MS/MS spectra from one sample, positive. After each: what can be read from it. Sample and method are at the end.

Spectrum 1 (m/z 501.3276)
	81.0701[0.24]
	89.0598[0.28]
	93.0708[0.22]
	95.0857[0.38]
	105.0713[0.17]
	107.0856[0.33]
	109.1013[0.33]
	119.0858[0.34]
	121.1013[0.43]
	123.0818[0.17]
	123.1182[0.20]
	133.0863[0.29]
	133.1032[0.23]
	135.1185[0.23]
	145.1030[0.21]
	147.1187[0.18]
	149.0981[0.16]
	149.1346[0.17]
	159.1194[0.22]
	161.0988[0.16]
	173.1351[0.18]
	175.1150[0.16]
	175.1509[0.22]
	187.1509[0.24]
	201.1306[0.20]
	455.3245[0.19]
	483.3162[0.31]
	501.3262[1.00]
Neutral losses: H2O to 483.3162. By mass alone: 133.0863 C6H13O3+, 121.1013 C9H13+, 119.0858 C9H11+, 109.1013 C8H13+, 107.0856 C8H11+, 95.0857 C7H11+, 89.0598 C4H9O2+, 81.0701 C6H9+. RT 4.7 min.

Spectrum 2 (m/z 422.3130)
	81.0701[0.37] [C6H9+]
	83.0862[0.09] [C6H11+]
	93.0709[0.09] [C7H9+]
	95.0858[0.38] [C7H11+]
	97.0656[0.10] [C6H9O+]
	99.0805[0.33] [C6H11O+]
	107.0868[0.30]
	109.1013[0.37] [C8H13+]
	115.0754[0.68] [C6H11O2+]
	119.0869[0.24]
	121.1026[0.20]
	123.0817[0.09]
	123.1180[0.11]
	133.1029[0.21]
	135.1188[0.22]
	147.1184[0.11]
	149.1340[0.10]
	157.1225[1.00] [C9H17O2+]
	158.1276[0.09]
	159.1185[0.11]
	161.1342[0.09]
	171.1189[0.08]
	173.1345[0.09]
	175.1505[0.09]
	185.0988[0.08]
	187.1507[0.10]
	201.1658[0.08]
	405.2737[0.08]
Best ion formula, uncertain: C21H44NO7+. RT 4.7 min.

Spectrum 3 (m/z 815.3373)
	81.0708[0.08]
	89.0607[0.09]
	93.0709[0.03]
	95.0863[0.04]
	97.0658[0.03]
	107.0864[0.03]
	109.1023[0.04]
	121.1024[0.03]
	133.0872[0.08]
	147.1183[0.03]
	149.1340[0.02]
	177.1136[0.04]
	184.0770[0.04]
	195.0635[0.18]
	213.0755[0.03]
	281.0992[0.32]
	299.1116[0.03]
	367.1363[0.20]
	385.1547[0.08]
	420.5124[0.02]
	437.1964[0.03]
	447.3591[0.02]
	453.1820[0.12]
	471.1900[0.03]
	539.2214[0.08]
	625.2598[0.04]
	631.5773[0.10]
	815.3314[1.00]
By mass alone: 107.0864 C8H11+, 95.0863 C7H11+. RT 4.9 min.

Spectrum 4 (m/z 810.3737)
	81.0706[0.03]
	86.0975[0.03]
	87.0452[0.14]
	91.0549[0.04]
	93.0705[0.04] [C7H9+]
	95.0862[0.09] [C7H11+]
	109.1021[0.03]
	119.0869[0.03]
	121.1027[0.04]
	133.1030[0.04]
	147.1178[0.03]
	155.0704[1.00] [C8H11O3+]
	156.0760[0.05]
	159.1186[0.03]
	173.0831[0.10] [C11H11NO+•]
	184.0751[0.08] [C12H10NO+]
	189.1294[0.04]
	201.1310[0.03]
	241.1111[0.16] [C15H15NO2+•]
	242.1129[0.03]
	259.1176[0.18] [C12H19O6+]
	277.1325[0.03]
	345.1599[0.14]
	363.1692[0.03]
	437.1937[0.03]
	438.2018[0.03]
	557.6300[0.03]
	793.5431[0.05]
[M+NH4]+ of C36H56O19, probably CC(O)CC(=O)OC(C)CC(=O)OC(C)CC(=O)OC(C)CC(=O)OC(C)CC(=O)OC(C)CC(=O)OC(C)CC(=O)OC(C)CC(=O)OC(C)CC(=O)O. RT 4.9 min.
Possible structures for C36H56O19 [M+NH4]+ (probability): CC(O)CC(=O)OC(C)CC(=O)OC(C)CC(=O)OC(C)CC(=O)OC(C)CC(=O)OC(C)CC(=O)OC(C)CC(=O)OC(C)CC(=O)OC(C)CC(=O)O, p=0.72 | not listed, p=0.28

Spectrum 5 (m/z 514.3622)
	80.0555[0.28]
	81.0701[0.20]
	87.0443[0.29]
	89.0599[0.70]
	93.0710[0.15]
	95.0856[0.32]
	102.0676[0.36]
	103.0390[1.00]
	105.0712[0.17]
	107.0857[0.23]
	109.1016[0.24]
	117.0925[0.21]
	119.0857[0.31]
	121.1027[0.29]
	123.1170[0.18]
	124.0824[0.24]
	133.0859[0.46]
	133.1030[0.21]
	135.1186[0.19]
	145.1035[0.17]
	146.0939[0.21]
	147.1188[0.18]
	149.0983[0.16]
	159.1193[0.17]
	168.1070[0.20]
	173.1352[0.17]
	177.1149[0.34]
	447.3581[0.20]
By mass alone: 133.0859 C6H13O3+, 123.1170 C9H15+, 119.0857 C9H11+, 109.1016 C8H13+, 107.0857 C8H11+, 103.0390 C4H7O3+, 95.0856 C7H11+, 89.0599 C4H9O2+, 87.0443 C4H7O2+, 81.0701 C6H9+. RT 5.0 min.

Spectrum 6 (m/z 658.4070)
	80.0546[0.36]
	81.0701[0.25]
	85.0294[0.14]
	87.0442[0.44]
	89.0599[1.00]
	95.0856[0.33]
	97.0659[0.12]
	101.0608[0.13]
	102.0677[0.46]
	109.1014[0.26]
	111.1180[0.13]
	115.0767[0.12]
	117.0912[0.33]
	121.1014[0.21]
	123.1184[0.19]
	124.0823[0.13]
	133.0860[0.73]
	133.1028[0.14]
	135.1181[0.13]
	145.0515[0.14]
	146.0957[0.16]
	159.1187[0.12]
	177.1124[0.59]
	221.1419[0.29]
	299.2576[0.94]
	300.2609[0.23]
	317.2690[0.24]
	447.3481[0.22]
By mass alone: 133.0860 C6H13O3+, 121.1014 C9H13+, 117.0912 C6H13O2+, 109.1014 C8H13+, 95.0856 C7H11+, 89.0599 C4H9O2+, 87.0442 C4H7O2+, 81.0701 C6H9+. RT 5.0 min.

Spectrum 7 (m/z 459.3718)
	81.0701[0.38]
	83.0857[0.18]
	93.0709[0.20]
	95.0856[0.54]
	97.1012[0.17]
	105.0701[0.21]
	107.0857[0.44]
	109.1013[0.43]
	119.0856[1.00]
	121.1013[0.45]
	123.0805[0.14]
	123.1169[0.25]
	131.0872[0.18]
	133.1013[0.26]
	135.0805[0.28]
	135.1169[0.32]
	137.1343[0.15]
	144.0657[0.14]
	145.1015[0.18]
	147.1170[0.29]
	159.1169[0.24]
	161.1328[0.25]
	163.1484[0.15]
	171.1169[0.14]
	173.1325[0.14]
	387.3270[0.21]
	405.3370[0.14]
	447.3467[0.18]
By mass alone: 173.1325 C13H17+, 171.1169 C13H15+, 163.1484 C12H19+, 161.1328 C12H17+, 159.1169 C12H15+, 147.1170 C11H15+, 145.1015 C11H13+, 144.0657 C6H10NO3+, 135.1169 C10H15+, 135.0805 C9H11O+, 133.1013 C10H13+, 123.1169 C9H15+, 123.0805 C8H11O+, 121.1013 C9H13+, 119.0856 C9H11+, 109.1013 C8H13+, 107.0857 C8H11+, 105.0701 C8H9+, 97.1012 C7H13+, 95.0856 C7H11+, 83.0857 C6H11+, 81.0701 C6H9+. RT 5.0 min.

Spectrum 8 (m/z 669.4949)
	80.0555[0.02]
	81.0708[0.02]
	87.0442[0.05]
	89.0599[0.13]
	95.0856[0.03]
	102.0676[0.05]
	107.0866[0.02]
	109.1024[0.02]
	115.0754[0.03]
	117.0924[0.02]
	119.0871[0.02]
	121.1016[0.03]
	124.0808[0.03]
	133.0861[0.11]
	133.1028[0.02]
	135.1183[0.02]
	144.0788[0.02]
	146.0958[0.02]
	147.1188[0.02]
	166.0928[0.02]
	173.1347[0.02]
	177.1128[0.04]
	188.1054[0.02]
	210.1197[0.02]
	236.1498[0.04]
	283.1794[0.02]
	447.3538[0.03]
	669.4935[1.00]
By mass alone: 146.0958 C10H12N+, 133.0861 C6H13O3+, 121.1016 C9H13+, 115.0754 C6H11O2+, 95.0856 C7H11+, 89.0599 C4H9O2+, 87.0442 C4H7O2+. RT 5.1 min.

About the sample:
Organism: Zea mays with Bacillus subtilis
Acquired on: Q-Exactive
Preparation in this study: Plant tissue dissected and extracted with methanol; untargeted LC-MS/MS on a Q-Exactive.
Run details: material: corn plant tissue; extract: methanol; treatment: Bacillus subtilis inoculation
Data set: Corn-Bacillus Interaction V
